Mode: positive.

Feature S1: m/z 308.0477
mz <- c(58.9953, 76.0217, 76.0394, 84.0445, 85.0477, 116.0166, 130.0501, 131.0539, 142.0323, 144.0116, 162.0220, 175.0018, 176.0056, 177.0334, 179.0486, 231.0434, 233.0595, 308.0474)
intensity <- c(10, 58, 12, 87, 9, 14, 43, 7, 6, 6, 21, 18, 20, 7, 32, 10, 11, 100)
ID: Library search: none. Formula: undetermined. Precursor loses C5H8O4 to 176.0056. Small ions: 130.0501 C5H8NO3+, 84.0445 C4H6NO+, 76.0394 C2H6NO2+. Retention 0.5 min.

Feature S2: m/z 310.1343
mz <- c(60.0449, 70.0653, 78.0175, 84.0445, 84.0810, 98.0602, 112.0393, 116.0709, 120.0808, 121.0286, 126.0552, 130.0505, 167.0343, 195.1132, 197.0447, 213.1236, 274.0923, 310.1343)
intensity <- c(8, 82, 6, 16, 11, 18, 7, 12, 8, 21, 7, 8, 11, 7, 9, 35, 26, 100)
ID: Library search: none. Formula: undetermined. Small ions: 130.0505 C5H8NO3+, 120.0808 C8H10N+, 98.0602 C5H8NO+, 84.0810 C5H10N+, 84.0445 C4H6NO+, 70.0653 C4H8N+, 60.0449 C2H6NO+. Retention 0.8 min.

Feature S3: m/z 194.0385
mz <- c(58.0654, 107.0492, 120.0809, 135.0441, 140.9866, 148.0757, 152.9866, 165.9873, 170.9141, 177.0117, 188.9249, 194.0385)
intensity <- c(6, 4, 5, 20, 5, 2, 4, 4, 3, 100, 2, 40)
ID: Probably not a sample metabolite as such: iron adduct ion, FeC9H14O+. Retention 1.2 min.

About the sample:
Organism: Mus musculus
Acquired on: Q Exactive
Material: large intestine tissue
Treatment: uninfected control
Time: 12 days post infection
Setting: 2.5 cm from anus
Health: healthy
Method: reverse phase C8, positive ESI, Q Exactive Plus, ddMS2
Study: Mice GIMap Large-Intestine Positive
